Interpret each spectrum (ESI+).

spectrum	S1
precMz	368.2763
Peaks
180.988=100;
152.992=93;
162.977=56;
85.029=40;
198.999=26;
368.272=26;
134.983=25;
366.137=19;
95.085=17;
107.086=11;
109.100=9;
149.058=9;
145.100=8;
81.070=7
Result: Tentative composition C21H38NO4+. Much of the strong signal is not assigned to this ion. Elutes at 341 s.

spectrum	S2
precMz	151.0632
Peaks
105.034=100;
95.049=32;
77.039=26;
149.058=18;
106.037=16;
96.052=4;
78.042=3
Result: Ion C6H7N4O+, likely [M+H]+ of C6H6N4O; structure open. This scan alone may not settle the call. (p = 0.71). Elutes at 356 s.

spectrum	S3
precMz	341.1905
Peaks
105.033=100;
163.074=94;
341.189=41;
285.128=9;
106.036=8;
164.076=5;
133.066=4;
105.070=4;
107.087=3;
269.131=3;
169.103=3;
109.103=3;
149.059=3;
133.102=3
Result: Formula candidates: C17H29N2O3S+ (94% of fragment height); C18H30O4P+ (91% of fragment height). Elutes at 349 s.

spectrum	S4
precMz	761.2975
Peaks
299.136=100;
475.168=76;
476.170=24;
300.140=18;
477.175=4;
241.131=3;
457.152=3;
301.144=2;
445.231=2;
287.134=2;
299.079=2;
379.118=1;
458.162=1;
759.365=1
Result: [M+H]+ of C39H44N4O12; a weak lead is Bilirubin glucuronide, C=CC1=C(C)C(=Cc2[nH]c(Cc3[nH]c(C=C4NC(=O)C(C)=C4C=C)c(C)c3CCC(=O)O)c(CCC(=O)OC3OC(C(=O)O)C(O)C(O)C3O)c2C)NC1=O or something close to it. (p = 0.53). Elutes at 330 s.
Structure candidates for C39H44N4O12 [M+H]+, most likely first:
0.23 Bilirubin glucuronide, C=CC1=C(C)C(=Cc2[nH]c(Cc3[nH]c(C=C4NC(=O)C(C)=C4C=C)c(C)c3CCC(=O)O)c(CCC(=O)OC3OC(C(=O)O)C(O)C(O)C3O)c2C)NC1=O
0.21 mono(glucosyluronic acid)bilirubin, C=CC1=C(C)C(=Cc2[nH]c(Cc3[nH]c(C=C4NC(=O)C(C)=C4C=C)c(C)c3CCC(=O)OC3OC(C(=O)O)C(O)C(O)C3O)c(CCC(=O)O)c2C)NC1=O
0.03 C=CC1=C(C)C(=Cc2[nH]c(Cc3[nH]c(C=C4NC(=O)C(C)=C4C=C)c(C)c3CCC(=O)O)c(CCC(=O)OC3C(O)C(O)OC(C(=O)O)C3O)c2C)NC1=O
0.03 C=CC1=C(C)C(=Cc2[nH]c(Cc3[nH]c(C=C4NC(=O)C(C)=C4C=C)c(C)c3CCC(=O)O)c(CCC(=O)OC3C(O)OC(C(=O)O)C(O)C3O)c2C)NC1=O
0.50 other

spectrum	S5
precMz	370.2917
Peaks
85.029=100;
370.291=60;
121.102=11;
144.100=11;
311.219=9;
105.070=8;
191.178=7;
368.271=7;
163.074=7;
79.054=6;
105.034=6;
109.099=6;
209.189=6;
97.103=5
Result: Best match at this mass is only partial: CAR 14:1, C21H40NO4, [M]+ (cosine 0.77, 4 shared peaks). Formula candidates: C21H40NO4+ (81% of fragment height). Fragments with one fitting formula: 97.103 C7H13+. Elutes at 351 s.

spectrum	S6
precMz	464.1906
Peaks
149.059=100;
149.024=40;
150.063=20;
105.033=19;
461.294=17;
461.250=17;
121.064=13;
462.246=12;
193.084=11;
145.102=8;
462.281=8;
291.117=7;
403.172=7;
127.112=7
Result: Ion C23H30NO9+, likely [M+NH4]+ of C23H26O9; structure open. Class: Benzene and substituted derivatives. (p = 0.90). Elutes at 304 s.
Annotated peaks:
403.172 = C22H27O7+ (CH3NO2 lost)
193.084 = C11H13O3+
149.059 = C9H9O2+
149.024 = C8H5O3+
145.102 = C11H13+
127.112 = C8H15O+
121.064 = C8H9O+
105.033 = C7H5O+
Structure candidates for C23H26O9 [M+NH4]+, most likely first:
0.08 O=C(OCCOCCOC(=O)c1ccccc1C(=O)OCCOCCO)c1ccccc1 (in silico)
0.08 O=C(OCCOCCOCCOCCOC(=O)c1ccccc1C(=O)O)c1ccccc1 (in silico)
0.84 other

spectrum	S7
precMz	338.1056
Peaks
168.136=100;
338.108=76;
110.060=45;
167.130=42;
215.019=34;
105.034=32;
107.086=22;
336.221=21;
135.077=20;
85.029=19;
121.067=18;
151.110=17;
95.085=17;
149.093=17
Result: Formula candidates: C10H21NNaO10+ (79% of fragment height). Fragments with one fitting formula: 107.086 C8H11+, 85.029 C4H5O2+. Elutes at 317 s.

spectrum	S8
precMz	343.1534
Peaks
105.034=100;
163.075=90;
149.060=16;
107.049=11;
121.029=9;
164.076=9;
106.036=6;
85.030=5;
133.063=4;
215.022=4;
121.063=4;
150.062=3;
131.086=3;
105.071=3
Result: [M+H]+ of C20H22O5; best candidate, uncertain: Di(propylene glycol) dibenzoate, CC(COCC(C)OC(=O)c1ccccc1)OC(=O)c1ccccc1. (p = 0.52). Elutes at 301 s.
Annotated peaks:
163.075 = C10H11O2+
149.060 = C9H9O2+
133.063 = C9H9O+
121.029 = C7H5O2+
107.049 = C7H7O+
105.034 = C7H5O+
85.030 = C4H5O2+
Structure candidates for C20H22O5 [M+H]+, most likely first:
0.52 Di(propylene glycol) dibenzoate, CC(COCC(C)OC(=O)c1ccccc1)OC(=O)c1ccccc1
0.17 2-(2-benzoyloxypropoxy)propyl benzoate, CC(COC(=O)c1ccccc1)OCC(C)OC(=O)c1ccccc1
0.09 3-(3-benzoyloxypropoxy)propyl benzoate, O=C(OCCCOCCCOC(=O)c1ccccc1)c1ccccc1
0.03 2-(1-benzoyloxypropan-2-yloxy)propyl benzoate, CC(COC(=O)c1ccccc1)OC(C)COC(=O)c1ccccc1
0.19 other

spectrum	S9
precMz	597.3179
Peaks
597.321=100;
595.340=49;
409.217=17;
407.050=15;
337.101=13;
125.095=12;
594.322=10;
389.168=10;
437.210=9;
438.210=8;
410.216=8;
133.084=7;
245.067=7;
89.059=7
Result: Tentative composition C29H50NaO11+. This scan alone may not settle the call. (p = 0.62). Elutes at 340 s.
Annotated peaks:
597.321 = C29H50NaO11+ precursor
437.210 = C21H34NaO8+
409.217 = C20H34NaO7+
245.067 = C10H13O7+
133.084 = C6H13O3+
89.059 = C4H9O2+

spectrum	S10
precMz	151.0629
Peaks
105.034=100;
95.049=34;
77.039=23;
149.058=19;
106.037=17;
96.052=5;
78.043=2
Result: Ion C6H7N4O+, likely [M+H]+ of C6H6N4O; structure open. This scan alone may not settle the call. (p = 0.82). Elutes at 359 s.

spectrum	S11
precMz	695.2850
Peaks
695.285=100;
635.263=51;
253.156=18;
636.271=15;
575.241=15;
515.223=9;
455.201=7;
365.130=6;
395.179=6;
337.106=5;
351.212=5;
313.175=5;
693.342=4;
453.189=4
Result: Tentative composition C32H48NaO15+. (p = 0.58). Elutes at 325 s.
Annotated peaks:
695.285 = C32H48NaO15+ precursor
635.263 = C30H44NaO13+ (C2H4O2 lost)
515.223 = C26H36NaO9+
455.201 = C24H32NaO7+
395.179 = C22H28NaO5+
313.175 = C18H26NaO3+

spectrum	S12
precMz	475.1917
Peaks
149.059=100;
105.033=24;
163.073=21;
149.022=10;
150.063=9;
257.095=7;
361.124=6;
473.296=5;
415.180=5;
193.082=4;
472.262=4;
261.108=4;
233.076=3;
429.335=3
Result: Ion C25H31O9+, likely [M+H]+ of C25H30O9; structure open. Class: Benzene and substituted derivatives. This ion alone may not settle the call. (p = 0.83). Elutes at 335 s.
Annotated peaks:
415.180 = C23H27O7+ (C2H4O2 lost)
257.095 = C19H13O+
149.059 = C9H9O2+
149.022 = C8H5O3+
105.033 = C7H5O+

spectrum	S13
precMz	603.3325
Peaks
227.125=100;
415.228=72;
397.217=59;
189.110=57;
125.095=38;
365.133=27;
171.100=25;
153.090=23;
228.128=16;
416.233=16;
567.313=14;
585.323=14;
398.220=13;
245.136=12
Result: Tentative composition C30H51O12+. This ion alone may not settle the call. Much of the strong signal is not assigned to this ion. Elutes at 344 s.

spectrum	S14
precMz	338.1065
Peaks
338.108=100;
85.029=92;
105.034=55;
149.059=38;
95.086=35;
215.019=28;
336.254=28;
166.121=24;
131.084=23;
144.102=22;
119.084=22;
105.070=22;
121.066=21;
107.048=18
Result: [M+Na]+ of C18H18O5; best candidate, uncertain: Diethylene glycol dibenzoate, O=C(OCCOCCOC(=O)c1ccccc1)c1ccccc1. What was isolated is the M+1 isotope of that ion. (p = 0.50). Elutes at 300 s.

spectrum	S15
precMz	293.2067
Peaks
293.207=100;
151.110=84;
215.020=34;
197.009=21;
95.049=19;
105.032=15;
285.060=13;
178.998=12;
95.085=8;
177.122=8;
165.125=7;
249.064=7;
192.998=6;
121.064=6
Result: Tentative composition C16H30NaO3+. This scan alone may not settle the call. (p = 0.63). Elutes at 370 s.
Annotated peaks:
293.207 = C16H30NaO3+ precursor
165.125 = C9H18NaO+
151.110 = C8H16NaO+

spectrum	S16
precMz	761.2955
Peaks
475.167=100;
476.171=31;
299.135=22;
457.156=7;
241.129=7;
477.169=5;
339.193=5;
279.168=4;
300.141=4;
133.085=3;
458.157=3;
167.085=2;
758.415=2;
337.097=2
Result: [M+H]+ of C39H44N4O12; a weak lead is C=CC1=C(C)C(=Cc2[nH]c(Cc3[nH]c(C=C4NC(=O)C(C)=C4C=C)c(C)c3CCC(=O)O)c(CCC(=O)OC3C(O)OC(C(=O)O)C(O)C3O)c2C)NC1=O or something close to it. Class: Tetrapyrroles and derivatives. (p = 0.52). Elutes at 338 s.
Structure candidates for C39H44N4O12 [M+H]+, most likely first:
0.22 Bilirubin glucuronide, C=CC1=C(C)C(=Cc2[nH]c(Cc3[nH]c(C=C4NC(=O)C(C)=C4C=C)c(C)c3CCC(=O)O)c(CCC(=O)OC3OC(C(=O)O)C(O)C(O)C3O)c2C)NC1=O
0.13 mono(glucosyluronic acid)bilirubin, C=CC1=C(C)C(=Cc2[nH]c(Cc3[nH]c(C=C4NC(=O)C(C)=C4C=C)c(C)c3CCC(=O)OC3OC(C(=O)O)C(O)C(O)C3O)c(CCC(=O)O)c2C)NC1=O
0.12 C=CC1=C(C)C(=Cc2[nH]c(Cc3[nH]c(C=C4NC(=O)C(C)=C4C=C)c(C)c3CCC(=O)O)c(CCC(=O)OC3C(O)OC(C(=O)O)C(O)C3O)c2C)NC1=O
0.04 C=CC1=C(C)C(=Cc2[nH]c(Cc3[nH]c(C=C4NC(=O)C(C)=C4C=C)c(C)c3CCC(=O)OC3C(O)C(O)OC(C(=O)O)C3O)c(CCC(=O)O)c2C)NC1=O
0.03 C=CC1=C(C)C(=Cc2[nH]c(Cc3[nH]c(C=C4NC(=O)C(C)=C4C=C)c(C)c3CCC(=O)O)c(CCC(=O)OC3C(O)C(O)OC(C(=O)O)C3O)c2C)NC1=O
0.46 other

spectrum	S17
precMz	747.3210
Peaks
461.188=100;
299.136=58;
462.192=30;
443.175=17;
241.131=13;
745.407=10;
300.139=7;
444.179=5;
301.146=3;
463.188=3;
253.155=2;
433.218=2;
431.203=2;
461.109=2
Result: Ion C39H47N4O11+, likely [M+H]+ of C39H46N4O11; structure open. This scan alone may not settle the call. (p = 0.75). Elutes at 332 s.
Structure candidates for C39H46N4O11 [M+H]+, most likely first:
0.06 C=CC1=C(C)C(=Cc2[nH]c(Cc3[nH]c(C=C4NC(=O)C(C)=C4C=C)c(C)c3CCC(=O)OCC3OC(O)C(O)C(O)C3O)c(CCC(=O)O)c2C)NC1=O
0.06 C=CC1=C(C)C(=Cc2[nH]c(Cc3[nH]c(C=C4NC(=O)C(C)=C4C=C)c(C)c3CCC(=O)O)c(CCC(=O)OC3OC(CO)C(O)C(O)C3O)c2C)NC1=O
0.88 other

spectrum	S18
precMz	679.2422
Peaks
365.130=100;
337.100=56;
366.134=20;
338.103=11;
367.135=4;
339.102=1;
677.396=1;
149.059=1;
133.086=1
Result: Formula candidates: C29H43O18+ (97% of fragment height); C36H39O13+ (97% of fragment height). Elutes at 383 s.

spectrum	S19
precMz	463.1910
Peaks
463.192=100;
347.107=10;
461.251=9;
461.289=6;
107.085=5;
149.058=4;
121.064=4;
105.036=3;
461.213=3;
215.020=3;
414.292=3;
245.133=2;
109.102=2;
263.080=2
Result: Tentative composition C22H32NaO9+. This scan alone may not settle the call. (p = 0.75). Elutes at 312 s.
Annotated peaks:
463.192 = C22H32NaO9+ precursor
347.107 = C16H20NaO7+
215.020 = C8H7O7+
109.102 = C8H13+

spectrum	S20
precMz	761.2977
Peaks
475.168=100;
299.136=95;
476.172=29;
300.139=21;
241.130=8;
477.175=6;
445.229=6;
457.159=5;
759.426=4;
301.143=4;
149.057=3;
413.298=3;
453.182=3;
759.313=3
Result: Ion C39H45N4O12+, likely [M+H]+ of C39H44N4O12; structure open. This scan alone may not settle the call. (p = 0.77). Elutes at 324 s.
Structure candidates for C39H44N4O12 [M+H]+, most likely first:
0.17 Bilirubin glucuronide, C=CC1=C(C)C(=Cc2[nH]c(Cc3[nH]c(C=C4NC(=O)C(C)=C4C=C)c(C)c3CCC(=O)O)c(CCC(=O)OC3OC(C(=O)O)C(O)C(O)C3O)c2C)NC1=O
0.15 mono(glucosyluronic acid)bilirubin, C=CC1=C(C)C(=Cc2[nH]c(Cc3[nH]c(C=C4NC(=O)C(C)=C4C=C)c(C)c3CCC(=O)OC3OC(C(=O)O)C(O)C(O)C3O)c(CCC(=O)O)c2C)NC1=O
0.68 other

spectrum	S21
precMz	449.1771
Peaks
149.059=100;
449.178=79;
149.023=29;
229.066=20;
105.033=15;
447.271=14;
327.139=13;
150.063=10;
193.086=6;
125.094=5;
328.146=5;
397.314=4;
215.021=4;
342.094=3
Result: Tentative composition C21H30NaO9+. This scan alone may not settle the call. (p = 0.86). Elutes at 304 s.
Annotated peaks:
449.178 = C21H30NaO9+ precursor
327.139 = C14H24NaO7+
149.023 = C8H5O3+
125.094 = C6H14NaO+
105.033 = C7H5O+

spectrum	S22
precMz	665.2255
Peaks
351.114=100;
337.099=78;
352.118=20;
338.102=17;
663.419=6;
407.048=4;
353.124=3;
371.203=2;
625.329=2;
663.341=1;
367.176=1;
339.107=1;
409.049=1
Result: Formula candidates: C28H41O18+ (88% of fragment height). Elutes at 377 s.

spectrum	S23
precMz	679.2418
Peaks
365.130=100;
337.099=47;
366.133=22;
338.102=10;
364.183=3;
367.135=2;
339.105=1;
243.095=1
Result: Formula candidates: C36H39O13+ (97% of fragment height). Elutes at 385 s.

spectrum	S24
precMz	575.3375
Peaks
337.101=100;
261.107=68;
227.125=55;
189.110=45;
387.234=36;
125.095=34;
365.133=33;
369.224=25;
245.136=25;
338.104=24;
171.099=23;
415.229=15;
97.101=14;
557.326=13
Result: Tentative composition C29H51O11+. Much of the strong signal is not assigned to this ion. Elutes at 339 s.

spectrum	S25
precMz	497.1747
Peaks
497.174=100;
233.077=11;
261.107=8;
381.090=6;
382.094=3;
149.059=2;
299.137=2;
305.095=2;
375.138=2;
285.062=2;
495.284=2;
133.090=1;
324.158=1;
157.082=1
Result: Composition C25H30NaO9+; not identified further. This scan alone may not settle the call. Elutes at 331 s.

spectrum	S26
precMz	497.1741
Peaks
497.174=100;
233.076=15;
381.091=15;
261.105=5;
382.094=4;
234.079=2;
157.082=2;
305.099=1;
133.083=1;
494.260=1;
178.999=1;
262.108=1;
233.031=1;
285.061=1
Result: Ion C25H30NaO9+, likely [M+Na]+ of C25H30O9; structure open. Class: Benzene and substituted derivatives. (p = 0.90). Elutes at 333 s.
Annotated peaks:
497.174 = C25H30NaO9+ precursor
381.091 = C19H18NaO7+
305.099 = C14H18NaO6+
233.076 = C11H14NaO4+
233.031 = C8H9O8+
157.082 = C6H14NaO3+

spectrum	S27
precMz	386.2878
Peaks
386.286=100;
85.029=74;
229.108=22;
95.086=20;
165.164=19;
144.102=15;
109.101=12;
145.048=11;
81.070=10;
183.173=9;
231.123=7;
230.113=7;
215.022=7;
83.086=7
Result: Likely the lipid CAR 14:1;O (C21H39NO5, [M+H]+). (p = 0.77). Elutes at 317 s.
Annotated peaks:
386.286 = C21H40NO5+ precursor
231.123 = C11H19O5+
229.108 = C11H17O5+
183.173 = C12H23O+
165.164 = C12H21+
145.048 = C6H9O4+
144.102 = C7H14NO2+
109.101 = C8H13+
95.086 = C7H11+
85.029 = C4H5O2+
83.086 = C6H11+
81.070 = C6H9+

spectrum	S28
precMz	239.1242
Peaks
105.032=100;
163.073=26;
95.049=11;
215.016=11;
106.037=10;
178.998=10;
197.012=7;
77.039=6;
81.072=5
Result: Formula candidates: C8H19N2O6+ (68% of fragment height). Elutes at 364 s.

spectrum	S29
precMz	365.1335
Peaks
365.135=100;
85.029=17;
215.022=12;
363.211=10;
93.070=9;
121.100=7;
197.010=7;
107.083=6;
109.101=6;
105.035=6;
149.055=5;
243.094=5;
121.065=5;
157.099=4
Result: [M+Na]+ of C20H22O5; a weak lead is Di(propylene glycol) dibenzoate, CC(COCC(C)OC(=O)c1ccccc1)OC(=O)c1ccccc1 or something close to it. This scan alone may not settle the call. (p = 0.59). Elutes at 316 s.
Annotated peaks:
365.135 = C20H22NaO5+ precursor
121.065 = C8H9O+
105.035 = C7H5O+
93.070 = C7H9+
85.029 = C4H5O2+
Structure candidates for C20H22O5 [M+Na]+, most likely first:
0.10 Di(propylene glycol) dibenzoate, CC(COCC(C)OC(=O)c1ccccc1)OC(=O)c1ccccc1
0.05 3-(3-benzoyloxypropoxy)propyl benzoate, O=C(OCCCOCCCOC(=O)c1ccccc1)c1ccccc1
0.04 2-(2-benzoyloxypropoxy)propyl benzoate, CC(COC(=O)c1ccccc1)OCC(C)OC(=O)c1ccccc1
0.03 [2-(benzoyloxymethyl)-2-(hydroxymethyl)butyl] benzoate, CCC(CO)(COC(=O)c1ccccc1)COC(=O)c1ccccc1
0.78 other

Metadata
Organism or sample type: Homo sapiens
Instrument: maXis
Preparation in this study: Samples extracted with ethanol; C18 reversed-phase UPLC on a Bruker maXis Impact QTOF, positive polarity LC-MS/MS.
Clinical group: healthy late preterm infant
Method: C18 RP-UPLC maXis Impact positive mode
Material: feces
Tags: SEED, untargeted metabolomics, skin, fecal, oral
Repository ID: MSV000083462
